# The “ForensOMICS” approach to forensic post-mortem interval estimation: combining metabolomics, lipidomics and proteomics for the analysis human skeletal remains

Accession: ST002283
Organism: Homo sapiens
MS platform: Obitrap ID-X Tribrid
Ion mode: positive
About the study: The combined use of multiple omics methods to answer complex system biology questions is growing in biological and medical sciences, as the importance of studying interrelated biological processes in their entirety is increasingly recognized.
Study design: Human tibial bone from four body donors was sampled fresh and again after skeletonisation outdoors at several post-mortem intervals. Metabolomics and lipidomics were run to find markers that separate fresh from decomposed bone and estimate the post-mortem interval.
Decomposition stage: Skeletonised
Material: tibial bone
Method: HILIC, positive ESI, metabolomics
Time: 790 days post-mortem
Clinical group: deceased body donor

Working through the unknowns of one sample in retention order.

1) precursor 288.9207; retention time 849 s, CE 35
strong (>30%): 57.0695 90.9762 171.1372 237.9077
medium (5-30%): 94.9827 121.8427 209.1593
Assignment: No confident formula. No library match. The spectrum may be mixed.

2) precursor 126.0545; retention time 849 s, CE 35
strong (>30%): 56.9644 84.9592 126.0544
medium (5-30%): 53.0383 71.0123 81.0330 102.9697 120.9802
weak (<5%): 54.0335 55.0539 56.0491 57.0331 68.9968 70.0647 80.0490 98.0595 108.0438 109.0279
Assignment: Composition C6H8NO2+; not identified further. Much of the strong signal is not assigned to this ion. The spectrum may be mixed.

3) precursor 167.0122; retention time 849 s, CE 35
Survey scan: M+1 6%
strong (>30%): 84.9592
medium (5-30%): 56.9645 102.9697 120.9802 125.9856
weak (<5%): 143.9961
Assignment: Reads as inorganic or metal-containing ion. Confidence 0.80.

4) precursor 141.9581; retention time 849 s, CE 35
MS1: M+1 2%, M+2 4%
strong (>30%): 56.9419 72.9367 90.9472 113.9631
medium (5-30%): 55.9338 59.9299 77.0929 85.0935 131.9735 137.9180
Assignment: Reads as inorganic or metal-containing ion. Confidence 0.80.

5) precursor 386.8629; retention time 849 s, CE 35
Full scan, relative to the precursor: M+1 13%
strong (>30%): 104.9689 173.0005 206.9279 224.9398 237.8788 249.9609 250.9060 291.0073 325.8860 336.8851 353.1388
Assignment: Reads as inorganic or metal-containing ion. Confidence 0.65.

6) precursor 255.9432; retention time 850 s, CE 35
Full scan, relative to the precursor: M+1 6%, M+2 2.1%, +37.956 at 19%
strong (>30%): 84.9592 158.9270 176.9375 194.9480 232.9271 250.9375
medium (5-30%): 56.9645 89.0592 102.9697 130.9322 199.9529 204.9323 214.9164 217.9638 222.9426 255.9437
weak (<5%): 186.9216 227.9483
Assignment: Reads as inorganic or metal-containing ion. Confidence 0.80.

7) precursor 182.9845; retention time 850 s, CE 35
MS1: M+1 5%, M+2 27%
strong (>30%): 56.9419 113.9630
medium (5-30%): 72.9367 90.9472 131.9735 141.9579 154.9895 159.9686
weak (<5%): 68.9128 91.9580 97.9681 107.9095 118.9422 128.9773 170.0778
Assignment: Reads as inorganic or metal-containing ion. Confidence 0.80.

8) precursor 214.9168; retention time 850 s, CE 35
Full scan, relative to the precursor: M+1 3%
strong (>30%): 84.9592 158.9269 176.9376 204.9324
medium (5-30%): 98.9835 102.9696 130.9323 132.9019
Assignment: Reads as inorganic or metal-containing ion. Confidence 0.80.

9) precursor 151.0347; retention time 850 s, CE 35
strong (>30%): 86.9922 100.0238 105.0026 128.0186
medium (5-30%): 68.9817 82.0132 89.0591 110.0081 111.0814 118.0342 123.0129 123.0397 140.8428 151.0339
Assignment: Likely magnesium adduct ion: MgC5H7N2O2+. Confidence 0.79. The spectrum may be mixed.

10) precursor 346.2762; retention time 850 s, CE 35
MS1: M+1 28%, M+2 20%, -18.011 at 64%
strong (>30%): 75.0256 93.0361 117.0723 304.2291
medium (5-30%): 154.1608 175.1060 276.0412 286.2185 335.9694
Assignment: Mass differences fit C3H6 to 304.2291. Tentative formulas, best first: C19H40NO2S+ 0.29. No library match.

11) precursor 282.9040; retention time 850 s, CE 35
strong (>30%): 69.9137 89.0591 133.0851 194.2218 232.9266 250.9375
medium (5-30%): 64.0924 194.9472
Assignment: Reads as inorganic or metal-containing ion. This scan alone may not settle the call. Confidence 0.78.

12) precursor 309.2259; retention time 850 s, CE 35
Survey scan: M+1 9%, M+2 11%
strong (>30%): 59.0488 [C3H7O+]
medium (5-30%): 131.9218 133.9108 178.7811
Assignment: [M+H]+ of C15H32O6; best candidate, uncertain: PPG (5), CC(O)COC(C)COC(C)COC(C)COC(C)CO. Confidence 0.59.
Possible structures for C15H32O6 [M+H]+ (probability): PPG (5), CC(O)COC(C)COC(C)COC(C)COC(C)CO (0.59); none of these (0.41)

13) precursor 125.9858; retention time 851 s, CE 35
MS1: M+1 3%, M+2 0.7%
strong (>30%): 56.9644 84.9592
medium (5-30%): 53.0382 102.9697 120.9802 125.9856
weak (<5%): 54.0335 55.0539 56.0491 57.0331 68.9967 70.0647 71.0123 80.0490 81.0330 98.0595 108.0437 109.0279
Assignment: Likely calcium adduct ion: CaC3H4NO2+. Confidence 0.65.

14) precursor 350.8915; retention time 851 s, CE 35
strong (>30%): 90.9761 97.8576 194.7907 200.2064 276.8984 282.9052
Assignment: Reads as inorganic or metal-containing ion. Confidence 0.65.

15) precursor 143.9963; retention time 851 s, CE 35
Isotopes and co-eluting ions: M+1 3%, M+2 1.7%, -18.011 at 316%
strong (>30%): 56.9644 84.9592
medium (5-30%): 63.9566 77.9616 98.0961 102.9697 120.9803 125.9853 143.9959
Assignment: Reads as inorganic or metal-containing ion. Confidence 0.80.

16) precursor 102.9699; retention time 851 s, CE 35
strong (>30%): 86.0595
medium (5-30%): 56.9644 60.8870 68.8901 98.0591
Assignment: Mass differences fit CH2O2 to 56.9644. No confident formula. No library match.

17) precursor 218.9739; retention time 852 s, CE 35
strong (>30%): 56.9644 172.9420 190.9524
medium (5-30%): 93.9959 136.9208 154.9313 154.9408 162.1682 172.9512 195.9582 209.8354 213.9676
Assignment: Reads as inorganic or metal-containing ion. Confidence 0.80.

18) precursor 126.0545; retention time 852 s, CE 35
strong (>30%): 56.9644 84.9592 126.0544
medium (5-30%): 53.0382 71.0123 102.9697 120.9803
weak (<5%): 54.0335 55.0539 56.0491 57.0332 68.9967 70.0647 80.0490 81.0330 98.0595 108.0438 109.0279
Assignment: Composition C6H8NO2+; not identified further. Much of the strong signal is not assigned to this ion. The spectrum may be mixed.

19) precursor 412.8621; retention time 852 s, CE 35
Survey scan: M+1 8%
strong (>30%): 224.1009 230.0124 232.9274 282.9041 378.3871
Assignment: Reads as inorganic or metal-containing ion. This scan alone may not settle the call. Confidence 0.78.

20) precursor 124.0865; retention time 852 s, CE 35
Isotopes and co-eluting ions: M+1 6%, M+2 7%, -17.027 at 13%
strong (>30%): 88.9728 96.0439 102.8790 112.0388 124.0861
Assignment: Best ion formula, uncertain: C6H10N3+.

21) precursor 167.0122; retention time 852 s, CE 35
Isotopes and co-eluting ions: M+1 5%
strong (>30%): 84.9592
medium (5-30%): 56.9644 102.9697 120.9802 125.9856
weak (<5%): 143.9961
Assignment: Reads as inorganic or metal-containing ion. Confidence 0.80.

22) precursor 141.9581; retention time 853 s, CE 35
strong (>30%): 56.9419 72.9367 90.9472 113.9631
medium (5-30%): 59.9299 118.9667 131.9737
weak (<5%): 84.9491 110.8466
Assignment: Reads as inorganic or metal-containing ion. Confidence 0.80.

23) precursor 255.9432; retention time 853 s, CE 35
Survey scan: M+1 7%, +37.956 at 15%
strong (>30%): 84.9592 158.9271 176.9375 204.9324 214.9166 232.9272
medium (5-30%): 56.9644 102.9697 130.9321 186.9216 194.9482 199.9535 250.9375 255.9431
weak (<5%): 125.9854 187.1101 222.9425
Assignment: Reads as inorganic or metal-containing ion. Confidence 0.80.

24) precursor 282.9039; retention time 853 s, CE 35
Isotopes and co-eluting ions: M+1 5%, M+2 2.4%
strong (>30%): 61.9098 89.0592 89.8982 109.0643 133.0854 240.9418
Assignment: Reads as inorganic or metal-containing ion. This scan alone may not settle the call. Confidence 0.78.

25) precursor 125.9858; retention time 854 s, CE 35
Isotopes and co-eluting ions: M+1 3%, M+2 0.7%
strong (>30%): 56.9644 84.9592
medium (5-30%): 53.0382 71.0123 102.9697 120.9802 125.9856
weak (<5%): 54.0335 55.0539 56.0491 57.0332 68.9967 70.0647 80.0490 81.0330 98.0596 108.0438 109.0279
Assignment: Likely calcium adduct ion: CaC3H4NO2+. Confidence 0.65.
